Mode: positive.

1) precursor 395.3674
{"ions": [[145.1015,100.0,"C11H13+"],[159.1174,95.4,"C12H15+"],[105.0695,55.9,"C8H9+"],[395.3647,50.4,"C29H47+ precursor"],[147.1169,49.2,"C11H15+"],[133.1018,40.3,"C10H13+"],[131.0849,38.3,"C10H11+"],[173.1320,35.3,"C13H17+"],[157.1009,33.3,"C12H13+"],[143.0865,27.6,"C11H11+"],[95.0850,27.4,"C7H11+"],[93.0682,27.0],[187.1481,25.6,"C14H19+"],[107.0864,24.2,"C8H11+"],[161.1298,23.8],[213.1651,22.4,"C16H21+"],[129.0695,21.6,"C10H9+"],[185.1299,21.0],[121.1016,20.8,"C9H13+"],[123.1170,19.4,"C9H15+"],[117.0673,17.9],[135.1172,17.7,"C10H15+"],[199.1502,15.9],[301.2886,15.9,"C22H37+"],[97.1002,15.1,"C7H13+"],[175.1504,14.7],[91.0544,14.1,"C7H7+"],[171.1207,14.1]]}
Ion C29H47+, likely [M+H-2H2O]+ of C29H50O2; structure open. Class: Steroids and steroid derivatives. (p = 0.84). Retention 7.0 min.

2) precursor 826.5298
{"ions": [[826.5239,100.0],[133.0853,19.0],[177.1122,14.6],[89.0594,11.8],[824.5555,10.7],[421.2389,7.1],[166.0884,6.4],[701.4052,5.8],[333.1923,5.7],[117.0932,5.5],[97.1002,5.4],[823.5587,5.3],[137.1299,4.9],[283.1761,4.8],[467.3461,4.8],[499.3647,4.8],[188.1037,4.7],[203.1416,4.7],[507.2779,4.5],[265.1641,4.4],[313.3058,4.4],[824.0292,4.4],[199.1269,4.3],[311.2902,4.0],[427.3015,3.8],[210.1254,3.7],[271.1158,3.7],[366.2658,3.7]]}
Low-mass fragments fit 97.1002 C7H13+, 89.0594 C4H9O2+. Retention 7.4 min.

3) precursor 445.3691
{"ions": [[311.2938,100.0,"C20H39O2+"],[312.2979,24.2],[121.1001,19.0],[199.1549,12.0],[313.2951,10.4],[136.0732,9.2],[189.1278,8.2,"C13H17O+"],[443.3102,8.2],[171.1193,8.0],[326.3180,7.8],[145.1015,7.6,"C11H13+"],[151.1385,7.6],[77.0413,7.4],[159.0795,7.0,"C11H11O+"],[311.2428,7.0],[93.0723,6.8],[95.0470,6.6],[110.0586,6.4],[123.0745,6.4],[224.1109,6.4],[301.2807,6.4],[313.2690,6.4],[81.0711,6.2],[133.1049,6.2],[143.0910,6.0],[157.0978,5.4],[205.1998,5.0],[325.3114,4.6,"C21H41O2+"]]}
Tentative composition C29H49O3+. A better scan would help confirm this. (p = 0.76). Retention 7.6 min.

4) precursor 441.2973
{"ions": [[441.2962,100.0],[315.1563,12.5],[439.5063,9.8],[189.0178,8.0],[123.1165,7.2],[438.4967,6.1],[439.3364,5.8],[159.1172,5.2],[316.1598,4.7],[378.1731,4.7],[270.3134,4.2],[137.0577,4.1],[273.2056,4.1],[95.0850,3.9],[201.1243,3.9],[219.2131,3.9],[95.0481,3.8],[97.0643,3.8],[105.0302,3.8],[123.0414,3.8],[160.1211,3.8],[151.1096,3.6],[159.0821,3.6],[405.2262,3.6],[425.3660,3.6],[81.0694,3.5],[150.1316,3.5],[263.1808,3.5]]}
Ion C26H42NaO4+, likely [M+Na]+ of C26H42O4; structure open. Retention 8.5 min.

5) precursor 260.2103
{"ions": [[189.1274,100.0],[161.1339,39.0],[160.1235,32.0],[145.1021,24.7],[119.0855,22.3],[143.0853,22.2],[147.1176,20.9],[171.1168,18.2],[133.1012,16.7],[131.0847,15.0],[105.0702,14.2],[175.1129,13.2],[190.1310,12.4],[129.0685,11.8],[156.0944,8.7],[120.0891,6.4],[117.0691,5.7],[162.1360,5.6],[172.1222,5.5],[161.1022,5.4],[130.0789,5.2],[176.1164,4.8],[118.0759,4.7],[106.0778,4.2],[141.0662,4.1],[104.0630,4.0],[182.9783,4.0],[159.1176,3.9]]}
Low-mass fragments fit 171.1168 C13H15+, 143.0853 C11H11+, 133.1012 C10H13+, 119.0855 C9H11+. Retention 6.9 min.

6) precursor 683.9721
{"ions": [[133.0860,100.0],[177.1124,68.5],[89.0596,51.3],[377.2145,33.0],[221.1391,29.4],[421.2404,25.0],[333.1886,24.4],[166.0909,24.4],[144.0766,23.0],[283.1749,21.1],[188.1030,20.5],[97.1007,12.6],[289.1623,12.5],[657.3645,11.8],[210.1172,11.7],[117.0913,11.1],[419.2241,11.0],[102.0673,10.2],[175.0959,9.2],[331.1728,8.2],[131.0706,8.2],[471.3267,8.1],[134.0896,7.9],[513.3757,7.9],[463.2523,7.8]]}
Low-mass fragments fit 131.0706 C6H11O3+, 117.0913 C6H13O2+, 97.1007 C7H13+, 89.0596 C4H9O2+. Retention 8.1 min.

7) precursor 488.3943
{"ions": [[327.2531,100.0,"C19H35O4+"],[127.1118,33.1,"C8H15O+"],[328.2565,20.0],[109.1013,7.6,"C8H13+"],[128.1159,3.8],[329.2596,3.6],[201.1480,3.4]]}
Tentative composition C27H54NO6+. Retention 8.7 min.

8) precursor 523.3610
{"ions": [[523.3599,100.0,"C28H52NaO7+ precursor"],[521.3441,32.9],[211.0938,19.5,"C9H16NaO4+"],[267.1201,11.5,"C12H20NaO5+"],[313.2742,10.7,"C19H37O3+"],[209.0797,3.5],[314.2764,2.7],[245.1356,2.0,"C10H22NaO5+"],[268.1227,2.0],[212.0969,2.0],[257.2481,1.6,"C16H33O2+"],[335.2542,1.5,"C19H36NaO3+"],[189.1128,1.4,"C9H17O4+"],[125.0977,1.1],[315.2889,1.1],[239.2394,1.1],[95.0848,0.9],[520.3682,0.9],[140.0676,0.9],[145.1031,0.8],[171.1031,0.8],[503.3325,0.8],[89.0588,0.7],[265.1077,0.7]]}
The ion is C28H52NaO7+. Class: Glycerolipids. (p = 1.00). Retention 7.7 min.

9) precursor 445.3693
{"ions": [[311.2945,100.0,"C20H39O2+"],[312.2958,54.6],[325.3083,21.4,"C21H41O2+"],[95.0866,16.5,"C7H11+"],[287.2025,15.1,"C19H27O2+"],[85.1008,12.2,"C6H13+"],[233.1562,11.9],[80.0559,10.8],[411.1890,10.8],[237.1689,10.5],[97.1077,10.3],[295.0474,10.0],[191.0963,9.7],[320.2294,9.7],[326.3162,9.7],[165.1239,9.5],[177.1635,9.5,"C13H21+"],[127.0407,9.2],[173.1018,9.2],[199.1409,9.2],[239.1665,9.2],[248.1687,9.2],[403.4363,9.2],[105.0690,8.9,"C8H9+"],[202.1027,8.9],[158.0739,8.6],[159.1198,8.6],[163.1128,8.4,"C11H15O+"]]}
Tentative composition C29H49O3+. A better scan would help confirm this. (p = 0.79). Retention 7.5 min.

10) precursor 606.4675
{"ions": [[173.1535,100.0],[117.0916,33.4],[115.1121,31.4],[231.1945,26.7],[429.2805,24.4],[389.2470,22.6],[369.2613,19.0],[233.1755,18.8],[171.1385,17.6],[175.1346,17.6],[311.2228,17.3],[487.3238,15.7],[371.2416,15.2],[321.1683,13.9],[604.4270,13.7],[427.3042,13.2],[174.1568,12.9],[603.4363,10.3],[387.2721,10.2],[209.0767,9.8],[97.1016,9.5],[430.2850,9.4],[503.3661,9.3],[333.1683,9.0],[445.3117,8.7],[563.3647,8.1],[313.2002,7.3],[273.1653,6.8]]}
Low-mass fragments fit 171.1385 C10H19O2+, 117.0916 C6H13O2+, 115.1121 C7H15O+, 97.1016 C7H13+. Retention 8.5 min.

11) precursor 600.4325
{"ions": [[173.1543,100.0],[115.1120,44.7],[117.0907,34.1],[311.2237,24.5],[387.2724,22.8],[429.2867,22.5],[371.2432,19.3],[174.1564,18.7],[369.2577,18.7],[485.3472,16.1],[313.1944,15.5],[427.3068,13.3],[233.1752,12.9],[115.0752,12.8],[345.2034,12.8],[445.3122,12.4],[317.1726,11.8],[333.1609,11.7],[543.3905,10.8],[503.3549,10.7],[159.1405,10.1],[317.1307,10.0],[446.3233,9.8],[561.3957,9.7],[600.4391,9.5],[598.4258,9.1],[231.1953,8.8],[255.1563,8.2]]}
Low-mass fragments fit 173.1543 C10H21O2+. Retention 8.5 min.

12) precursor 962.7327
{"ions": [[173.1539,100.0,"C10H21O2+"],[962.7305,51.6,"C49H104NO16+ precursor"],[117.0924,33.8],[115.1116,33.7,"C7H15O+"],[231.1957,26.7,"C13H27O3+"],[174.1572,12.8],[175.1333,6.5,"C9H19O3+"],[215.1623,5.9],[289.2401,5.8],[176.1324,5.6],[945.7281,5.4],[193.1238,5.1],[770.5125,4.7],[534.3902,4.5],[116.1193,4.4],[233.1726,4.4],[157.1230,4.3,"C9H17O2+"],[101.0960,4.1,"C6H13O+"],[465.3354,4.1,"C31H45O3+"],[232.2019,4.0],[347.2770,3.8],[960.5924,3.7],[234.1792,3.6],[189.1563,3.5],[436.1786,3.5],[521.3909,3.5],[835.8889,3.5],[290.2419,3.3]]}
Tentative composition C49H104NO16+. (p = 0.50). Retention 7.8 min.
Chance of each structure for C49H100O16 [M+NH4]+: CCCCOCC(C)OCC(C)OCC(C)OCC(C)OCC(C)OCC(C)OCC(C)OCC(C)OCC(C)OCC(C)OCC(C)OCC(C)OCC(C)OCC(C)OCC(C)O (in silico): 0.13; none of these: 0.87

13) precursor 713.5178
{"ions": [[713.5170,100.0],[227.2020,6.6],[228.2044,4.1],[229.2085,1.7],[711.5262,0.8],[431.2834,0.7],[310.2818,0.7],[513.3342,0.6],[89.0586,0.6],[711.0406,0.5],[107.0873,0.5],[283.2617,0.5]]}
Tentative composition C38H74NaO10+. Another ion of the same compound would help confirm this. Retention 8.9 min.

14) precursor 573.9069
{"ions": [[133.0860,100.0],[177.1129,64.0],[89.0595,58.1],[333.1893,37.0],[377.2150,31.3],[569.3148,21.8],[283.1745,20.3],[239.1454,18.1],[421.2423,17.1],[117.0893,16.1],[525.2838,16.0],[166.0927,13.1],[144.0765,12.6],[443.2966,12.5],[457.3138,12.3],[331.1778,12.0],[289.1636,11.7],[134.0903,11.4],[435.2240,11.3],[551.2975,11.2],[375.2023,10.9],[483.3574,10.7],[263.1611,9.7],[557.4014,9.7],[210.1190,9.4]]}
Low-mass fragments fit 144.0765 C5H10N3O2+, 89.0595 C4H9O2+. Retention 8.2 min.

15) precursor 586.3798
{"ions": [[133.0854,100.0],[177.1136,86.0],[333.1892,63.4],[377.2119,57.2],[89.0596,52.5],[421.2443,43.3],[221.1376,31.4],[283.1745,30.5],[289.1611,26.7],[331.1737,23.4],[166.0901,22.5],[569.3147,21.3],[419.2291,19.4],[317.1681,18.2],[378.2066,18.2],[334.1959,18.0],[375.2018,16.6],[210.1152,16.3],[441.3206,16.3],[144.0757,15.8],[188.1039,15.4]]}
Tentative composition C27H56NO12+. The call may need more than this one scan. Retention 7.3 min.

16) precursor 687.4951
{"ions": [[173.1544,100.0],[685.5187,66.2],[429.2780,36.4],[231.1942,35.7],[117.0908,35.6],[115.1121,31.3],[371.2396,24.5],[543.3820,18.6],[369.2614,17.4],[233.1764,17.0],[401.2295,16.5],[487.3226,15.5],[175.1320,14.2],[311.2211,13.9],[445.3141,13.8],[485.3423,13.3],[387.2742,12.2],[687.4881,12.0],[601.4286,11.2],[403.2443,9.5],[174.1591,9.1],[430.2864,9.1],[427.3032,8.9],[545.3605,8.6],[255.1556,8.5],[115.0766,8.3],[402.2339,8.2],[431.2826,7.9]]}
Low-mass fragments fit 173.1544 C10H21O2+, 115.1121 C7H15O+. Retention 9.0 min.

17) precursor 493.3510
{"ions": [[493.3498,100.0,"C27H50NaO6+ precursor"],[327.2534,99.9,"C19H35O4+"],[349.2354,46.3,"C19H34NaO4+"],[127.1121,29.4,"C8H15O+"],[328.2567,19.8],[350.2385,7.6],[109.1012,7.1,"C8H13+"],[329.2589,4.0],[128.1150,3.6]]}
Tentative composition C27H50NaO6+. Retention 8.8 min.

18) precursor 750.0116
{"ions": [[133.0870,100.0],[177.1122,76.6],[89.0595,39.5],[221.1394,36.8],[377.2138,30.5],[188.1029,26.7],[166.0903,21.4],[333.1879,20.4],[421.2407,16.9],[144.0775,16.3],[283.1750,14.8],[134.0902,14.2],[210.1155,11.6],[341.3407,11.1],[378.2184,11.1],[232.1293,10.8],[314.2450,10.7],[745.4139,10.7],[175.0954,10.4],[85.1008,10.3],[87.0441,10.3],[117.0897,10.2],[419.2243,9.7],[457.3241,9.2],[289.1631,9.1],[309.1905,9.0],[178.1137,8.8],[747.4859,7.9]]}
Low-mass fragments fit 133.0870 C6H13O3+, 89.0595 C4H9O2+, 87.0441 C4H7O2+, 85.1008 C6H13+. Retention 8.0 min.

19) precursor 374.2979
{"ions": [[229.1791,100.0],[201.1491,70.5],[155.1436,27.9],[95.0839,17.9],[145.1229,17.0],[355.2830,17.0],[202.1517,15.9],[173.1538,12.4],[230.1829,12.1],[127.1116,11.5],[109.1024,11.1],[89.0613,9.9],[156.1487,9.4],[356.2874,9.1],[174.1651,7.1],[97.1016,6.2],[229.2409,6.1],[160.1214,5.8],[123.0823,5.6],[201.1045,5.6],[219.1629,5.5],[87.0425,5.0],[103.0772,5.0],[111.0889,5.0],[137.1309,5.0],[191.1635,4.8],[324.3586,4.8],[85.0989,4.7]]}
Low-mass fragments fit 155.1436 C10H19O+, 145.1229 C8H17O2+, 97.1016 C7H13+. Retention 7.5 min.

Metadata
Organism: Homo sapiens
MS platform: maXis
Preparation in this study: Skin sampled with 50% ethanol-soaked cotton swabs, extracted with 100% methanol, internal standards sulfamethizole and sulfachloropyridazine; reverse-phase C18 LC-MS, ESI positive, maXis Impact HD.
Material: face skin swab
Side: Left
Method: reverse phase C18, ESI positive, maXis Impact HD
Clinical group: transplant recipients, chronic illness
Extract: methanol 100%
Treatment: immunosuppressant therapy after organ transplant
Time: clinic visit
Data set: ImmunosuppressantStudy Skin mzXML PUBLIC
